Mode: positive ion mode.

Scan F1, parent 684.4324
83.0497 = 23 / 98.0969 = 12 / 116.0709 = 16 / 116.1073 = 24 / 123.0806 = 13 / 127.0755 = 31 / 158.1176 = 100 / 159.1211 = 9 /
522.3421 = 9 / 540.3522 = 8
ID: Ion C36H62NO11+, likely [M+H]+ of C36H61NO11; structure open. Likely class: Organooxygen compounds. (p = 0.89). Eluted at 3.7 min.

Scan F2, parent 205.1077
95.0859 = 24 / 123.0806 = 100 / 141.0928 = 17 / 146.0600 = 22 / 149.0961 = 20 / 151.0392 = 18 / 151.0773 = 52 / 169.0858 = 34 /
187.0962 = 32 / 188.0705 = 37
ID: Ion formula probably C9H17O5+. This ion alone may not settle the call. (p = 0.83). Eluted at 1.6 min.

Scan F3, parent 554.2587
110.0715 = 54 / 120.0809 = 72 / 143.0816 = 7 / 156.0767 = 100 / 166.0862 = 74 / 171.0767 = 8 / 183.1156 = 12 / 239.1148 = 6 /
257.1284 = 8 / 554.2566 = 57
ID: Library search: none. No formula scored well. Fragments with one fitting formula: 171.0767 C7H11N2O3+, 156.0767 C6H10N3O2+, 143.0816 C6H11N2O2+, 120.0809 C8H10N+. Often a marker: 120.0809 (phenylalanine immonium); isomers are possible. Eluted at 0.6 min.

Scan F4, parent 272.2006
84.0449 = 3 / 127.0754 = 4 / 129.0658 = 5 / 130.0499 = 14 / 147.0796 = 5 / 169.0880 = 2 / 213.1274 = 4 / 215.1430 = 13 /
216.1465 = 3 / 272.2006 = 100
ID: Peaks explained: 215.1430 C15H19O+, 213.1274 C15H17O+, 84.0449 C4H6NO+. Ion C18H26NO+, likely [M+H]+ of C18H25NO; structure open. Eluted at 3.2 min.

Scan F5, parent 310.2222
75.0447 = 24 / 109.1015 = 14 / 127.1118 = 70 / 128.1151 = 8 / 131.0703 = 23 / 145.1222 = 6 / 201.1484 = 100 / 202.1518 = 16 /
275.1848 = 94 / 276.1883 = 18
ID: Peaks explained: 275.1848 C14H27O5+, 201.1484 C11H21O3+, 127.1118 C8H15O+. [M+NH4]+ of C14H28O6; a weak lead is [3-(2,3-dihydroxypropoxy)-2-hydroxypropyl] octanoate, CCCCCCCC(=O)OCC(O)COCC(O)CO or something close to it. Likely class: Glycerolipids. (p = 0.52). Eluted at 3.8 min.
Ranked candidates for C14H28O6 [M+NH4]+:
  [3-(2,3-dihydroxypropoxy)-2-hydroxypropyl] octanoate, CCCCCCCC(=O)OCC(O)COCC(O)CO: 42%
  [1-(2,3-dihydroxypropoxy)-3-hydroxypropan-2-yl] octanoate, CCCCCCCC(=O)OC(CO)COCC(O)CO: 4%
  [2-(2,3-dihydroxypropoxy)-3-hydroxypropyl] octanoate, CCCCCCCC(=O)OCC(CO)OCC(O)CO: 3%
  none of these: 51%

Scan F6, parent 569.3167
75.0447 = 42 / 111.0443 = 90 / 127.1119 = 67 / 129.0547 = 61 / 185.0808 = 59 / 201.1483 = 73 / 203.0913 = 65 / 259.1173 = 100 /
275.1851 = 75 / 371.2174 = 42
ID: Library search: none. Candidate ion formulas, none certain: C27H45N4O9+ (score 0.09, explains 100%). Fragments with one fitting formula: 129.0547 C6H9O3+, 127.1119 C8H15O+, 111.0443 C6H7O2+, 75.0447 C3H7O2+. Eluted at 4.0 min.

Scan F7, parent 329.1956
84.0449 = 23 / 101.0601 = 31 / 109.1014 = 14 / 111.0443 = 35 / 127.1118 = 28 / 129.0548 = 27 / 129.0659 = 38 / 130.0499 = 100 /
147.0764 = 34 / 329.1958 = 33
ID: Ion formula C17H29O6+; adduct and structure open. This ion alone may not settle the call. Much of the strong signal is not assigned to this ion. Eluted at 4.6 min.

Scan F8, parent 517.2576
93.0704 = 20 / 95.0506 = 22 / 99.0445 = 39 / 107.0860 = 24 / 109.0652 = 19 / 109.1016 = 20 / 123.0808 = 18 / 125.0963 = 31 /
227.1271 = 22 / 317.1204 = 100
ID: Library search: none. No formula scored well. Fragments with one fitting formula: 109.1016 C8H13+, 109.0652 C7H9O+, 107.0860 C8H11+, 99.0445 C5H7O2+, 93.0704 C7H9+. Eluted at 4.1 min.

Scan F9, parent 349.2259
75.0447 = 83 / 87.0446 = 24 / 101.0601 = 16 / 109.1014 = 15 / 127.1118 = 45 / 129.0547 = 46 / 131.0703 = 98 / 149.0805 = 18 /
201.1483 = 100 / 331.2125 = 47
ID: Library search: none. No formula scored well. Fragments with one fitting formula: 127.1118 C8H15O+, 109.1014 C8H13+, 101.0601 C5H9O2+, 87.0446 C4H7O2+, 75.0447 C3H7O2+. Eluted at 4.2 min.

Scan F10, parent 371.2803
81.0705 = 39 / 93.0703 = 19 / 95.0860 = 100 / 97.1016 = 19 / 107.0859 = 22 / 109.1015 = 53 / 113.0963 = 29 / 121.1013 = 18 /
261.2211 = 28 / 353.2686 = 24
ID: Assigned ions: 353.2686 C21H37O4+, 261.2211 C18H29O+, 113.0963 C7H13O+, 109.1015 C8H13+, 95.0860 C7H11+, 81.0705 C6H9+. A weak lead: MG 18:2;O, C21H38O5, [M+H]+. (p = 0.58). Eluted at 4.1 min.

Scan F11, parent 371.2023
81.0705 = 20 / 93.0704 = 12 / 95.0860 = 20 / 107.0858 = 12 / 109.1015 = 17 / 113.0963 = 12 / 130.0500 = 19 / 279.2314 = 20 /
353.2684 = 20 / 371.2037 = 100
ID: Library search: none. No formula scored well. Fragments with one fitting formula: 130.0500 C5H8NO3+, 113.0963 C7H13O+, 109.1015 C8H13+, 107.0858 C8H11+, 95.0860 C7H11+, 93.0704 C7H9+, 81.0705 C6H9+. Eluted at 4.3 min.

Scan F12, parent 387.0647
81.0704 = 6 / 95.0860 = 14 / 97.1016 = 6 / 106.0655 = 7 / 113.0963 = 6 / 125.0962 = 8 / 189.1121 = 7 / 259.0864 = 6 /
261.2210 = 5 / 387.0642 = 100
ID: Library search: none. No formula scored well. Fragments with one fitting formula: 113.0963 C7H13O+, 106.0655 C7H8N+, 97.1016 C7H13+, 95.0860 C7H11+, 81.0704 C6H9+. Eluted at 4.2 min.

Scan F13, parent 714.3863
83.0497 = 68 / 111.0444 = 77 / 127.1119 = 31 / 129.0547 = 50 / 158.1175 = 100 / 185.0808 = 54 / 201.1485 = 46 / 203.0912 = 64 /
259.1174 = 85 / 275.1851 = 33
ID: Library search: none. Candidate ion formulas, none certain: C39H56NO11+ (score 0.11, explains 93%). Fragments with one fitting formula: 129.0547 C6H9O3+, 127.1119 C8H15O+, 111.0444 C6H7O2+, 83.0497 C5H7O+. Eluted at 4.3 min.

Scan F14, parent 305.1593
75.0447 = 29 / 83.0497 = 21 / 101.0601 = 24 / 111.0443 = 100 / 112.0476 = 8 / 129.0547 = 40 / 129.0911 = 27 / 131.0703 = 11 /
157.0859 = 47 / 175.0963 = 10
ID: Peaks explained: 157.0859 C8H13O3+, 111.0443 C6H7O2+. Ion formula probably C14H25O7+. Possibly formed in the source. (p = 0.78). Eluted at 2.5 min.

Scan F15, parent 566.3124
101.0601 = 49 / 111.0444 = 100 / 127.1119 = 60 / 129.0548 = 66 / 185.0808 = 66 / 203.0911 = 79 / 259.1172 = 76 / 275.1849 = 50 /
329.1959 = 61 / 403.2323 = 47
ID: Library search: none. Candidate ion formulas, none certain: C28H49NNaO7S+ (score 0.09, explains 96%). Fragments with one fitting formula: 129.0548 C6H9O3+, 127.1119 C8H15O+, 111.0444 C6H7O2+, 101.0601 C5H9O2+. Eluted at 4.7 min.

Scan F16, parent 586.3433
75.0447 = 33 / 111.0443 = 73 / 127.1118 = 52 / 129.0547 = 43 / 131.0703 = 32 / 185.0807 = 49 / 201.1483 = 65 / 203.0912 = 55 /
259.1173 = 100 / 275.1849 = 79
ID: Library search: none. Candidate ion formulas, none certain: C26H52NO13+ (score 0.61, explains 97%). If right, neutral C26H48O13, [M+NH4]+. Assuming C26H52NO13+: assigned ions: 275.1849 C14H27O5+, 259.1173 C12H19O6+, 111.0443 C6H7O2+. Eluted at 4.0 min.

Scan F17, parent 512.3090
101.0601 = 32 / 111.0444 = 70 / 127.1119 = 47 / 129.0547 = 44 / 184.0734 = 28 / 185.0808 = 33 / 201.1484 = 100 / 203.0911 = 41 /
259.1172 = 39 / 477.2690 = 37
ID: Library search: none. No formula scored well. Fragments with one fitting formula: 129.0547 C6H9O3+, 127.1119 C8H15O+, 111.0444 C6H7O2+, 101.0601 C5H9O2+. Eluted at 4.1 min.

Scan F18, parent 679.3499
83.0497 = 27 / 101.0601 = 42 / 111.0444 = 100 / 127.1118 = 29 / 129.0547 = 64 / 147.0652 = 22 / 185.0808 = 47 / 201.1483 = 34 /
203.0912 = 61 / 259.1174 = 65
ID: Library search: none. Candidate ion formulas, none certain: C32H55O15+ (score 0.18, explains 100%); C39H51O10+ (score 0.09, explains 100%). Fragments with one fitting formula: 129.0547 C6H9O3+, 127.1118 C8H15O+, 111.0444 C6H7O2+, 101.0601 C5H9O2+, 83.0497 C5H7O+. Eluted at 4.3 min.

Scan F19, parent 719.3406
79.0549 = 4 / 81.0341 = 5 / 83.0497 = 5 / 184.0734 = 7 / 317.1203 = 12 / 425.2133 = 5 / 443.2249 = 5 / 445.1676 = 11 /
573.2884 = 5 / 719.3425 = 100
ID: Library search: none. No formula scored well. Fragments with one fitting formula: 83.0497 C5H7O+, 81.0341 C5H5O+, 79.0549 C6H7+. Eluted at 4.2 min.

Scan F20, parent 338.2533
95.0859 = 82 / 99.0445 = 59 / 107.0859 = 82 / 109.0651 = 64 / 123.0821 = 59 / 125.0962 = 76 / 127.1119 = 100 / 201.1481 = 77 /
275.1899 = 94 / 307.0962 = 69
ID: Ion formula probably C16H36NO6+. The call may need more than this one scan. (p = 0.65). Eluted at 3.8 min.
Ranked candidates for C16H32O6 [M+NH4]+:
  [3-(2,3-dihydroxypropoxy)-2-hydroxypropyl] decanoate, CCCCCCCCCC(=O)OCC(O)COCC(O)CO: 28%
  none of these: 72%

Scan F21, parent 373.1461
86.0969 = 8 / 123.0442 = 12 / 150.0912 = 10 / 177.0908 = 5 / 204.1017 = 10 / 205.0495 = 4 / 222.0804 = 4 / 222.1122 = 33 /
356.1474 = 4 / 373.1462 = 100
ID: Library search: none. Candidate ion formulas, none certain: C13H29N2O6S2+ (score 0.25, explains 95%). Fragments with one fitting formula: 123.0442 C7H7O2+, 86.0969 C5H12N+. Often a marker: 86.0969 (leucine or isoleucine immonium); isomers are possible. Eluted at 2.1 min.

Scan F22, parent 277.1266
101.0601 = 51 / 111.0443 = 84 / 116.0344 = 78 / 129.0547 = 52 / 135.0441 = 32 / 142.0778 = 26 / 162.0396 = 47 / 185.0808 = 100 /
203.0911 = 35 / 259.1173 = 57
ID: Ion formula probably C12H21O7+. This scan alone may not settle the call. (p = 0.67). Eluted at 1.7 min.

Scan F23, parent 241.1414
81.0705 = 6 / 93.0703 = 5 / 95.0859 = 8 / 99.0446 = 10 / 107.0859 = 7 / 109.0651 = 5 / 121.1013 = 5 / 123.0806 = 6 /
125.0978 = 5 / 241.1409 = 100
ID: Ion C11H22NaO4+, likely [M+Na]+ of C11H22O4; structure open. This ion alone may not settle the call. (p = 0.89). Eluted at 3.9 min.

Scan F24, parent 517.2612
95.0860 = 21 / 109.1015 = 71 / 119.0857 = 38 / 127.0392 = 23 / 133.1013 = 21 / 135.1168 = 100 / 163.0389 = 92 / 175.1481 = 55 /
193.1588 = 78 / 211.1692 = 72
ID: Fragment formulas: 193.1588 C13H21O+, 163.0389 C9H7O3+, 135.1168 C10H15+. [M+H]+ of C25H40O11; a weak lead is CC1=CC(=O)CC(C)(C)C1CCC(C)OC1OC(CO)C(O)C(OC(=O)CC(C)(O)CC(=O)O)C1O or something close to it. (p = 0.50). Eluted at 3.1 min.

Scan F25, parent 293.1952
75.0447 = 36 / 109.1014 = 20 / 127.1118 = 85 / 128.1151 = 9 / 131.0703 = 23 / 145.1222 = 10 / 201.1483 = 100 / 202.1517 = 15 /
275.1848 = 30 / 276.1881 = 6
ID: [M+H]+ of C14H28O6; a weak lead is [3-(2,3-dihydroxypropoxy)-2-hydroxypropyl] octanoate, CCCCCCCC(=O)OCC(O)COCC(O)CO or something close to it. Likely class: Glycerolipids. (p = 0.51). Eluted at 3.8 min.
Ranked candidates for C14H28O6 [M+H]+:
  [3-(2,3-dihydroxypropoxy)-2-hydroxypropyl] octanoate, CCCCCCCC(=O)OCC(O)COCC(O)CO: 38%
  [2-(2,3-dihydroxypropoxy)-3-hydroxypropyl] octanoate, CCCCCCCC(=O)OCC(CO)OCC(O)CO: 6%
  none of these: 56%

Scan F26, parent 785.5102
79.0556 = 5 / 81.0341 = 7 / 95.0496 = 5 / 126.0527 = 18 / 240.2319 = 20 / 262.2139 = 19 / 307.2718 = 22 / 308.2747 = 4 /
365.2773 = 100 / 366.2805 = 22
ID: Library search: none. No formula scored well. Fragments with one fitting formula: 95.0496 C6H7O+, 81.0341 C5H5O+. Eluted at 4.3 min.

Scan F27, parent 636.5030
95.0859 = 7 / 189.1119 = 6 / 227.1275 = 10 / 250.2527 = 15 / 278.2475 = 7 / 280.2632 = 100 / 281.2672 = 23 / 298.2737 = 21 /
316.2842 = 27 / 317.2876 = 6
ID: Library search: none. Candidate ion formulas, none certain: C34H70NO9+ (score 0.57, explains 82%); C38H70NO4S+ (score 0.13, explains 90%). If right, neutral C34H66O9, [M+NH4]+. Assuming C34H70NO9+: peaks explained: 316.2842 C18H38NO3+, 280.2632 C18H34NO+. Eluted at 4.5 min.

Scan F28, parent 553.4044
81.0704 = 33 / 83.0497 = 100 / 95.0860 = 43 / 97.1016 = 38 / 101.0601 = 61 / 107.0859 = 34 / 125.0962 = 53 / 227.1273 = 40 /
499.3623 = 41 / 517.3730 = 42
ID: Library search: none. Candidate ion formulas, none certain: C30H58NaO7+ (score 0.17, explains 95%). Fragments with one fitting formula: 107.0859 C8H11+, 101.0601 C5H9O2+, 97.1016 C7H13+, 95.0860 C7H11+, 83.0497 C5H7O+, 81.0704 C6H9+. Eluted at 4.5 min.

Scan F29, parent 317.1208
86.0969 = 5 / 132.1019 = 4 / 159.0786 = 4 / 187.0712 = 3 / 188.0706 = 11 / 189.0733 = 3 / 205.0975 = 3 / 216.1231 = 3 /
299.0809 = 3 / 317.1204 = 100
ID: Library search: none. No formula scored well. Fragments with one fitting formula: 86.0969 C5H12N+. Often a marker: 86.0969 (leucine or isoleucine immonium); isomers are possible. Eluted at 1.0 min.

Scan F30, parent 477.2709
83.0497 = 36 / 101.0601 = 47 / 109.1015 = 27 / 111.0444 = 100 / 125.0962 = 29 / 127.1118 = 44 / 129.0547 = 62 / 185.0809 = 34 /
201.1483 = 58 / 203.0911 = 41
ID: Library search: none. Candidate ion formulas, none certain: C23H41O10+ (score 0.24, explains 96%). Fragments with one fitting formula: 129.0547 C6H9O3+, 127.1118 C8H15O+, 111.0444 C6H7O2+, 109.1015 C8H13+, 101.0601 C5H9O2+, 83.0497 C5H7O+. Eluted at 4.1 min.

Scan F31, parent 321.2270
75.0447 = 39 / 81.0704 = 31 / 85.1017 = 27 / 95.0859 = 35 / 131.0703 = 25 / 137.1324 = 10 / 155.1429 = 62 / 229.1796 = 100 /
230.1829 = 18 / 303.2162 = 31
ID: Fragments: 229.1796 C13H25O3+, 155.1429 C10H19O+, 95.0859 C7H11+, 75.0447 C3H7O2+. [M+H]+ of C16H32O6; best candidate, uncertain: [3-(2,3-dihydroxypropoxy)-2-hydroxypropyl] decanoate, CCCCCCCCCC(=O)OCC(O)COCC(O)CO. Likely class: Glycerolipids. (p = 0.52). Eluted at 4.5 min.
Ranked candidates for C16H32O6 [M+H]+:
  [3-(2,3-dihydroxypropoxy)-2-hydroxypropyl] decanoate, CCCCCCCCCC(=O)OCC(O)COCC(O)CO: 52%
  [2-(2,3-dihydroxypropoxy)-3-hydroxypropyl] decanoate, CCCCCCCCCC(=O)OCC(CO)OCC(O)CO: 6%
  none of these: 42%

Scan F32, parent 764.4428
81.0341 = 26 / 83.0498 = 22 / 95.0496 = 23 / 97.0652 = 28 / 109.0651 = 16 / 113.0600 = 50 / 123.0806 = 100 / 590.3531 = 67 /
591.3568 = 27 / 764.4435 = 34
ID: Main product ions: 590.3531 C29H52NO11+, 113.0600 C6H9O2+. Ion formula probably C37H66NO15+. (p = 0.69). Eluted at 3.6 min.

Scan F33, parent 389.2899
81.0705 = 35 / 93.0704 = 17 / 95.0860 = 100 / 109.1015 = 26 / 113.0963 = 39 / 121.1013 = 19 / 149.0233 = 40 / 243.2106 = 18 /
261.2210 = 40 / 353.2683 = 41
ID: Ion formula probably C21H41O6+. This ion alone may not settle the call. (p = 0.87). Eluted at 4.1 min.

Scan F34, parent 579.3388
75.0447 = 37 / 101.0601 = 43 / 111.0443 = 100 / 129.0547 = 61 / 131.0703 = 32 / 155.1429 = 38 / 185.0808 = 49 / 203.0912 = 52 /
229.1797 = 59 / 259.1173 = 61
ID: Ion formula probably C28H51O12+. This ion alone may not settle the call. (p = 0.56). Eluted at 4.5 min.

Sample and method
Listed for the study as a whole: Homo sapiens, environmental samples
MS platform: Orbitrap (Q-Exactive)
Preparation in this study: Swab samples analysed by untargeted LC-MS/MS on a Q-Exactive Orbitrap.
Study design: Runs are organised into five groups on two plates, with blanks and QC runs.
Sample: material: swab
